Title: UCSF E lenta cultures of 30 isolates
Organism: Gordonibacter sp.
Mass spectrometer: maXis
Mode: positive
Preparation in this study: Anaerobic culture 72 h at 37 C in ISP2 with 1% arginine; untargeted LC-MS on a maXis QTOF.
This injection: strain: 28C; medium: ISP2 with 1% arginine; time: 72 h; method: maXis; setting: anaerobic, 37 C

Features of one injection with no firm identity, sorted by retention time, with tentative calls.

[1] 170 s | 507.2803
  84.078(4)
  86.096(71) "C5H12N+"
  87.099(5)
  103.054(5) "C8H7+"
  110.073(6)
  120.081(100) "C8H10N+"
  121.083(13)
  130.061(4) "C4H8N3O2+"
  136.074(7)
  156.101(7)
  159.092(4)
  166.085(4)
  183.113(4)
  201.123(40) "C9H17N2O3+"
  217.134(8) "C13H17N2O+"
  228.134(5) "C10H18N3O3+"
  229.118(30) "C10H17N2O4+"
  245.128(7) "C14H17N2O2+"
  245.188(5) "C12H25N2O3+"
  247.111(5) "C18H15O+"
  262.120(4)
  263.138(13) "C14H19N2O3+"
  279.171(44) "C15H23N2O3+"
  280.172(9)
  302.152(5)
  342.202(8) "C16H28N3O5+"
  360.195(5)
  505.276(4)
Annotation: Ion formula probably C25H39N4O7+. This ion alone may not settle the call.

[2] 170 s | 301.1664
  86.095(17)
  91.053(10)
  97.075(12)
  107.048(10) "C5H5N3+•"
  112.088(12)
  114.102(25) "C5H12N3+"
  120.082(19) "C8H10N+"
  130.066(12) "C9H8N+"
  143.072(16)
  144.080(24) "C10H10N+"
  150.090(10)
  153.138(12)
  156.080(48) "C11H10N+"
  165.066(10) "C8H9N2O2+"
  166.122(10)
  168.078(11)
  169.084(11) "C7H11N3O2+•"
  181.075(10) "C12H9N2+"
  188.069(13) "C9H8N4O+•"
  198.129(97) "C14H16N+"
  199.128(16)
  240.150(42) "C15H18N3+ (CH3NO2 lost)"
  241.152(13)
  244.122(9)
  256.105(12)
  257.177(100) "C15H21N4+ (CO2 lost)"
  258.176(20)
  301.168(61) "C16H21N4O2+ precursor"
Annotation: Ion formula probably C16H21N4O2+.

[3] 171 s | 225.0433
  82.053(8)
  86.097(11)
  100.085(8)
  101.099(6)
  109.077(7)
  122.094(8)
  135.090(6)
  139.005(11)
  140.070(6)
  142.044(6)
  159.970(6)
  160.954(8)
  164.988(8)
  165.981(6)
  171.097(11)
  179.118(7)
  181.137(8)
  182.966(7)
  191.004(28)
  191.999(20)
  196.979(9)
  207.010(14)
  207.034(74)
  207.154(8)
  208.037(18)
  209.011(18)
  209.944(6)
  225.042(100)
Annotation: Losses from the precursor: H2O to 207.034. Fragments with one fitting formula: 109.077 C6H9N2+.

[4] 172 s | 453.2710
  84.080(5)
  86.096(28) "C5H12N+"
  112.087(5) "C5H10N3+"
  120.081(16) "C8H10N+"
  129.064(4)
  129.103(8) "C6H13N2O+"
  130.065(21) "C9H8N+"
  132.081(13) "C9H10N+"
  134.098(5)
  144.080(7)
  156.078(5) "C6H10N3O2+"
  159.093(15) "C10H11N2+"
  166.087(7) "C9H12NO2+"
  170.060(5) "C11H8NO+"
  183.150(4) "C10H19N2O+"
  197.127(9)
  201.126(5)
  225.127(5)
  229.157(100) "C11H21N2O3+"
  230.158(15)
  245.185(5) "C12H25N2O3+"
  258.161(29) "C15H20N3O+"
  261.134(5)
  275.178(5) "C16H23N2O2+"
  279.156(5) "C11H23N2O6+"
  286.158(8)
  434.203(8)
  451.206(8)
Annotation: Ion C22H37N4O6+, likely [M+H]+ of C22H36N4O6; structure open.

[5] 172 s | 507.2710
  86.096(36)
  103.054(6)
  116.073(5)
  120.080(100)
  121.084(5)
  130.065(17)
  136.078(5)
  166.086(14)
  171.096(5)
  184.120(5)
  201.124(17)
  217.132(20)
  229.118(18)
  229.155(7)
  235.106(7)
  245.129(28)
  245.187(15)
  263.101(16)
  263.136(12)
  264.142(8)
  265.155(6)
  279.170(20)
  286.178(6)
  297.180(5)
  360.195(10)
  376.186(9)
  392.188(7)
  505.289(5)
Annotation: Fragments with one fitting formula: 130.065 C9H8N+, 120.080 C8H10N+, 103.054 C8H7+, 86.096 C5H12N+. Often a marker: 130.065 (indole methylene), 120.080 (phenylalanine immonium), 86.096 (leucine or isoleucine immonium); isomers are possible. Ranked ion formulas (unconfirmed): C26H39N2O8+ 0.14.

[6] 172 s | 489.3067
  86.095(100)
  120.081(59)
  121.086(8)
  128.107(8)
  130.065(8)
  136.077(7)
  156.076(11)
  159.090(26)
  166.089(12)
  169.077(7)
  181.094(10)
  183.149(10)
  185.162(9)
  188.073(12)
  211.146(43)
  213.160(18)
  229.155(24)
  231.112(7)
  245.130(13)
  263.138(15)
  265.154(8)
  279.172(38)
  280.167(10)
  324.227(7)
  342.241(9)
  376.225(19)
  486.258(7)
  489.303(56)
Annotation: Fragments with one fitting formula: 156.076 C6H10N3O2+, 136.077 C8H10NO+, 130.065 C9H8N+, 120.081 C8H10N+. Often a marker: 120.081 (phenylalanine immonium); isomers are possible.

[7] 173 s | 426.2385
  86.096(17) "C5H12N+"
  103.054(2)
  118.066(2)
  120.081(100) "C8H10N+"
  121.083(7)
  130.066(1)
  132.082(1)
  143.073(3)
  144.081(4) "C10H10N+"
  146.060(4)
  159.093(3)
  166.086(5) "C9H12NO2+"
  187.088(2)
  188.072(9) "C11H10NO2+"
  189.068(2)
  197.126(2)
  205.095(5)
  233.165(39) "C14H21N2O+"
  234.168(5)
  261.159(16) "C15H21N2O2+"
  267.150(32) "C17H19N2O+"
  268.160(4)
  279.171(15) "C15H23N2O3+"
  295.146(9) "C18H19N2O2+"
  296.148(2)
  313.154(3)
  424.200(2)
  426.234(2)
Annotation: Tentatively Leu-Phe-Phe, CC(C)CC(N)C(=O)NC(Cc1ccccc1)C(=O)NC(Cc1ccccc1)C(=O)O or a related isomer (C24H31N3O4, [M+H]+). Likely class: Polypeptides.
Structure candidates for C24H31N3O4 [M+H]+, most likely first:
- Phe-Leu-Phe, CC(C)CC(NC(=O)C(N)Cc1ccccc1)C(=O)NC(Cc1ccccc1)C(=O)O 25%
- Leu-Phe-Phe, CC(C)CC(N)C(=O)NC(Cc1ccccc1)C(=O)NC(Cc1ccccc1)C(=O)O 14%
- Phe-Phe-Leu, CC(C)CC(NC(=O)C(Cc1ccccc1)NC(=O)C(N)Cc1ccccc1)C(=O)O 4%
- Phe-Ile-Phe, CCC(C)C(NC(=O)C(N)Cc1ccccc1)C(=O)NC(Cc1ccccc1)C(=O)O 3%
- not listed 54%

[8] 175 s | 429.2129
  84.044(19) "C4H6NO+"
  86.096(87) "C5H12N+"
  115.053(19) "C9H7+"
  117.056(20)
  118.065(10) "C8H8N+"
  130.065(66) "C9H8N+"
  131.070(18)
  132.081(61) "C9H10N+"
  132.103(59) "C6H14NO2+"
  142.064(16) "C10H8N+"
  144.080(15)
  146.061(44)
  159.092(100) "C10H11N2+"
  160.097(9)
  169.075(22) "C8H11NO3+•"
  170.060(22) "C11H8NO+"
  187.086(40) "C11H11N2O+"
  188.071(80) "C11H10NO2+"
  189.075(10)
  197.128(14) "C10H17N2O2+"
  200.140(8) "C9H18N3O2+"
  205.098(60) "C11H13N2O2+"
  225.123(8) "C11H17N2O3+"
  255.149(8) "C16H19N2O+"
  270.125(65) "C15H16N3O2+"
  272.177(44) "C16H22N3O+"
  280.109(14) "C16H14N3O2+"
  298.120(43) "C16H16N3O3+"
Annotation: Ion C22H29N4O5+, likely [M+H]+ of C22H28N4O5; structure open.

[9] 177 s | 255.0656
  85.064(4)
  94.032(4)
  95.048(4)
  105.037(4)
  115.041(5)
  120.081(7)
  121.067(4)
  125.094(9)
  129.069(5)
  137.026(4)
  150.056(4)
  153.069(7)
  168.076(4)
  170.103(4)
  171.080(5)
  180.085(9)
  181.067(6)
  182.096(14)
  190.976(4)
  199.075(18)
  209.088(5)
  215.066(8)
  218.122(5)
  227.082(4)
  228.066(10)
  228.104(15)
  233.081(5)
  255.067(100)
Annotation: Fragments with one fitting formula: 120.081 C8H10N+. Often a marker: 120.081 (phenylalanine immonium); isomers are possible.

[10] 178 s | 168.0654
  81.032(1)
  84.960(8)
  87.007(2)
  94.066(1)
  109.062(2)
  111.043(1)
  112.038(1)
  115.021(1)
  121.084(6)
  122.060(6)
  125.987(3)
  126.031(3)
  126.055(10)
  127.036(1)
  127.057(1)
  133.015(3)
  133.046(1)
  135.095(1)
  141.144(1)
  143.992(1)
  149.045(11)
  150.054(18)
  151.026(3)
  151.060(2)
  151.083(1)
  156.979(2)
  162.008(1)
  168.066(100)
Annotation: The ion is C8H10NO3+. This scan alone may not settle the call.

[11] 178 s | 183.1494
  78.903(3)
  85.065(5) "C5H9O+ (C5H10N2 lost)"
  86.099(3)
  108.995(4)
  109.101(5) "C8H13+ (C2H6N2O lost)"
  113.960(4)
  115.055(3)
  119.954(3)
  120.009(4)
  123.081(10) "C8H11O+ (C2H8N2 lost)"
  125.100(3)
  139.004(4)
  140.051(3)
  141.964(5)
  143.954(3)
  154.031(4)
  155.057(4)
  155.146(3)
  155.975(3)
  156.139(100) "C9H18NO+ (HCN lost)"
  157.145(4)
  159.944(4)
  159.974(5)
  165.091(4)
  169.086(3)
  171.052(3)
  173.104(4)
  183.150(22) "C10H19N2O+ precursor"
Annotation: Ion C10H19N2O+, likely [M+H]+ of C10H18N2O; structure open.

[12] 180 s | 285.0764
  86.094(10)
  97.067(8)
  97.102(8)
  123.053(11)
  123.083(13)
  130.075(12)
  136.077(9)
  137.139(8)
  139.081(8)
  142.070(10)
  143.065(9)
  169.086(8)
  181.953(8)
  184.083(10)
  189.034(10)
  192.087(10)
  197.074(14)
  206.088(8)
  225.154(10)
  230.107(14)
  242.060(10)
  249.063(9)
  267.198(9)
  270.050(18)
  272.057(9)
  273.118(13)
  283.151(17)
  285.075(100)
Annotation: Ion formula probably C16H13O5+.

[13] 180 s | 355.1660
  79.055(10) "C6H7+"
  86.094(26)
  91.053(15)
  105.071(23)
  120.079(26)
  121.083(17)
  133.066(15) "C9H9O+"
  134.097(37) "C9H12N+"
  136.071(9)
  141.102(9) "C7H13N2O+"
  144.080(58) "C10H10N+"
  162.091(100) "C10H12NO+"
  163.085(15)
  166.068(13)
  179.125(11)
  181.090(10)
  188.041(12)
  197.124(13)
  207.142(10)
  208.097(27) "C11H14NO3+"
  217.122(10) "C14H17O2+"
  220.033(12)
  288.168(9)
  326.184(10)
  329.388(9)
  335.140(10)
  353.191(12)
  355.164(27) "C20H23N2O4+ precursor"
Annotation: Ion C20H23N2O4+, likely [M+H]+ of C20H22N2O4; structure open.
Structure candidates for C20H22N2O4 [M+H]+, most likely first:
- CC(=O)NC(Cc1ccccc1)C(=O)NC(Cc1ccccc1)C(=O)O 14%
- not listed 86%

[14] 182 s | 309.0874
  86.096(2)
  151.053(2)
  152.062(3)
  177.056(5)
  178.064(3)
  179.069(3)
  180.081(6) "C13H10N+"
  189.057(2)
  190.065(6) "C14H8N+"
  195.089(3)
  203.061(3)
  204.067(7) "C14H8N2+•"
  205.076(19) "C14H9N2+"
  206.084(29) "C14H10N2+•"
  207.090(13)
  216.067(6) "C12H10NO3+ (C5H3NO lost)"
  217.077(7) "C15H9N2+ (C2H4O4 lost)"
  233.067(3)
  234.080(3)
  235.087(11) "C15H11N2O+ (C2H2O3 lost)"
  263.082(53) "C16H11N2O2+ (CH2O2 lost)"
  264.086(10)
  281.092(27) "C16H13N2O3+ (CO lost)"
  282.089(3)
  291.077(21) "C17H11N2O3+ (H2O lost)"
  292.080(5)
  307.152(3)
  309.088(100) "C17H13N2O4+ precursor"
Annotation: Tentatively Flazin, O=C(O)c1cc2c([nH]c3ccccc32)c(-c2ccc(CO)o2)n1 (C17H12N2O4, [M+H]+).
Structure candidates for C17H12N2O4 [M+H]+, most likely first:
- Flazin, O=C(O)c1cc2c([nH]c3ccccc32)c(-c2ccc(CO)o2)n1 50%
- O=C1c2ncccc2-c2[nH]c(=O)c3cc(CO)c(CO)cc3c21 3%
- not listed 47%

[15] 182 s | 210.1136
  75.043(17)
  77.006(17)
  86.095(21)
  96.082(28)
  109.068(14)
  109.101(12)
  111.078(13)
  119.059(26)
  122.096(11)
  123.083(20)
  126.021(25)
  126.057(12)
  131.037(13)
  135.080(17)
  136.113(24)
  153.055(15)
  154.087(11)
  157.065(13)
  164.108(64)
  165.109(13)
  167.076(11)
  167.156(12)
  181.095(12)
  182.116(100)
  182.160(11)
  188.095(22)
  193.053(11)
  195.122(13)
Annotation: Ion formula probably C11H16NO3+.

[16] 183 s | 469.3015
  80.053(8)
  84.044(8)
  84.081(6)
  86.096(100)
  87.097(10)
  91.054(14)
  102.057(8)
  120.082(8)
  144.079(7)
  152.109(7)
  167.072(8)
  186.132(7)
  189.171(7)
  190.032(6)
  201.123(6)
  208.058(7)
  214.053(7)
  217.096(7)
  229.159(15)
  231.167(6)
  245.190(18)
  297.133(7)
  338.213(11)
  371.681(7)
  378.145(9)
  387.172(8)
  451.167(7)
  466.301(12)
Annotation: Fragments with one fitting formula: 91.054 C7H7+, 86.096 C5H12N+, 84.081 C5H10N+, 84.044 C4H6NO+. Often a marker: 86.096 (leucine or isoleucine immonium); isomers are possible.

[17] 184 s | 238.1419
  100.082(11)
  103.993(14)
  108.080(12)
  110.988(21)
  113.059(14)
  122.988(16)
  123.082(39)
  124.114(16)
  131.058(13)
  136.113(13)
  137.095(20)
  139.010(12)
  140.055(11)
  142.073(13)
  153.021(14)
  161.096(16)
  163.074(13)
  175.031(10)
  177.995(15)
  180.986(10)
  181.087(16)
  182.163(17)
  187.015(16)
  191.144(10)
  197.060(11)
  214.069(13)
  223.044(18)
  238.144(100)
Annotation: Not annotated.

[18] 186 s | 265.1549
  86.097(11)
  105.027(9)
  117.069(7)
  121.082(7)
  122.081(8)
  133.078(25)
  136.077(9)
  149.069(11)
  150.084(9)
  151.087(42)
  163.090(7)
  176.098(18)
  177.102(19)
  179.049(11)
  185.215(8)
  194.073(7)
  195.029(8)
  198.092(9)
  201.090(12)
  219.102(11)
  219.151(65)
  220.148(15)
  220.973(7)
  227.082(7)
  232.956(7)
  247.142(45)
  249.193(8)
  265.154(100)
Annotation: Ion formula probably C14H21N2O3+.

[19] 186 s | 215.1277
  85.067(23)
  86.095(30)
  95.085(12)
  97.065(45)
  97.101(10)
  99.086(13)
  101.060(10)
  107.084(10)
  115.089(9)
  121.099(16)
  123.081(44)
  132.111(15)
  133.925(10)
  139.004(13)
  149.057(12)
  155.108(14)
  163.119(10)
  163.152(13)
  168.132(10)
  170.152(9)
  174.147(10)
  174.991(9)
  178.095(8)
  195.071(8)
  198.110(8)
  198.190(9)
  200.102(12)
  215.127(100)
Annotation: Fragments with one fitting formula: 155.108 C9H15O2+, 123.081 C8H11O+, 97.101 C7H13+, 97.065 C6H9O+, 95.085 C7H11+.
